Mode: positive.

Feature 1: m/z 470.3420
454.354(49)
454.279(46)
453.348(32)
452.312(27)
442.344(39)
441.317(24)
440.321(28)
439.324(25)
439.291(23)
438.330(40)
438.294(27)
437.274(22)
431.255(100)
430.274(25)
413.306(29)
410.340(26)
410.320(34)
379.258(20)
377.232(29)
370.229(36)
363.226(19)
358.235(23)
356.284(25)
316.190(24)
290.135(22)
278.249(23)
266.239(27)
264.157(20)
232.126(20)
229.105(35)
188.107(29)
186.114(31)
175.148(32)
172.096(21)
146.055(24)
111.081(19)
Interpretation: Mass differences fit C2H4O2 to 410.320. Small ions: 111.081 C7H11O+. No confident formula. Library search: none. Eluted at 6.5 min.

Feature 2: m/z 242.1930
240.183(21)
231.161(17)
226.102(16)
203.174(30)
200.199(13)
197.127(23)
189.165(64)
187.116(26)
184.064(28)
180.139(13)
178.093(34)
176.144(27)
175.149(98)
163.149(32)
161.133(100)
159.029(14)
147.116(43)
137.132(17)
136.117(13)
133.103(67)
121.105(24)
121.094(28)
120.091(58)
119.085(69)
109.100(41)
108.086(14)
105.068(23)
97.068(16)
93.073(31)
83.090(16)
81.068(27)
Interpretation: Small ions: 163.149 C12H19+. No confident formula. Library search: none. Eluted at 6.6 min.

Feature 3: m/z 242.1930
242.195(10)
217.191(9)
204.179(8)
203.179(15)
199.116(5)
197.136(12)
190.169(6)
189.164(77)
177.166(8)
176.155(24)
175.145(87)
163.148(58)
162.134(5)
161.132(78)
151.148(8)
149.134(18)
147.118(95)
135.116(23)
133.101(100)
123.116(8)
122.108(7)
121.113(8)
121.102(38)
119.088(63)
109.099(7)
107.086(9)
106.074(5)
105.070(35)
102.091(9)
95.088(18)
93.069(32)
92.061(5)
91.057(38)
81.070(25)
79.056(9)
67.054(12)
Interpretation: Small ions: 151.148 C11H19+, 107.086 C8H11+, 81.070 C6H9+, 67.054 C5H7+. No confident formula. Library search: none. Eluted at 6.6 min.

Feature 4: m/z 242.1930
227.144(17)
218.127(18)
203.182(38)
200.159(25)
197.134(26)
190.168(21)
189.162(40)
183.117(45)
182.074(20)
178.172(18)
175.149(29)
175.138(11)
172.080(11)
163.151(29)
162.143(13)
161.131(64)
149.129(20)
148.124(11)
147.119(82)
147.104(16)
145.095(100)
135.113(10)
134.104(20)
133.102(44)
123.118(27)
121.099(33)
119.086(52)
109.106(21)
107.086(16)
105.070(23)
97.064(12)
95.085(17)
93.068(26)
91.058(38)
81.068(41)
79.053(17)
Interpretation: Small ions: 123.118 C9H15+, 107.086 C8H11+. No confident formula. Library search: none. Eluted at 6.6 min.

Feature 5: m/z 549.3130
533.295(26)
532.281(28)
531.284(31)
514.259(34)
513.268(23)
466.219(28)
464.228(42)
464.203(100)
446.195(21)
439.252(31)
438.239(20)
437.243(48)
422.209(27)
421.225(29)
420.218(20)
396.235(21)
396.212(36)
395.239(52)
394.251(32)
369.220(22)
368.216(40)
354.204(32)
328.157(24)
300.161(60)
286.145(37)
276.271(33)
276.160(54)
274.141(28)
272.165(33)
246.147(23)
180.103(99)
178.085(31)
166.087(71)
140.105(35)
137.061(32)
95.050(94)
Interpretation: Small ions: 166.087 C9H12NO2+, 137.061 C8H9O2+, 95.050 C6H7O+. No confident formula. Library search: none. Eluted at 6.6 min.

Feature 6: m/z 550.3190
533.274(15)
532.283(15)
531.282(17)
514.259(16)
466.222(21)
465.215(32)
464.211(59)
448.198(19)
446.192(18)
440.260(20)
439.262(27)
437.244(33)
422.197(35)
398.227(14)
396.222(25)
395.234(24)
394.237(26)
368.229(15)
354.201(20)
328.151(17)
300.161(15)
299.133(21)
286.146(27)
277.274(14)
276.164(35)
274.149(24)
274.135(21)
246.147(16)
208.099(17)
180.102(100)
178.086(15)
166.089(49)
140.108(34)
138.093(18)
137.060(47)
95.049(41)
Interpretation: Small ions: 140.108 C8H14NO+, 95.049 C6H7O+. No confident formula. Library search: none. Eluted at 6.6 min.

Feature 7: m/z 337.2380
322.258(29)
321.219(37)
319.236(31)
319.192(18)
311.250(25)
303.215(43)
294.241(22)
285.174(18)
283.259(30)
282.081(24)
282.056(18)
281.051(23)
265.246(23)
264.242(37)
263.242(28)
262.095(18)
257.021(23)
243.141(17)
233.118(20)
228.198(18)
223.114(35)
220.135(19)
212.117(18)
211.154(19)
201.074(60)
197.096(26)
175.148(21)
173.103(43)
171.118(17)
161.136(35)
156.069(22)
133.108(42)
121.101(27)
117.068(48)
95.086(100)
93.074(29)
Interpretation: The ion is C20H33O4+. Eluted at 6.6 min.

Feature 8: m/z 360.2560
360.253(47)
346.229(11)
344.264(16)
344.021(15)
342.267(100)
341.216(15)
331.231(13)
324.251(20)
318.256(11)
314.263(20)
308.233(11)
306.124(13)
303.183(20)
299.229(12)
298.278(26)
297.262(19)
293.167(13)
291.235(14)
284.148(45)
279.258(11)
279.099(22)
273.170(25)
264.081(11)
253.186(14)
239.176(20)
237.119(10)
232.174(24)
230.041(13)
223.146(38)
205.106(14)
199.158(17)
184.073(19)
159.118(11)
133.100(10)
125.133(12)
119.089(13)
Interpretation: Small ions: 159.118 C12H15+, 125.133 C9H17+. No confident formula. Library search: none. Eluted at 6.7 min.

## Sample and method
Sample origin: Lecanicillium psalliotae
Instrument: Xevo TQ MS
Medium: brown rice
Strain: H35
Title: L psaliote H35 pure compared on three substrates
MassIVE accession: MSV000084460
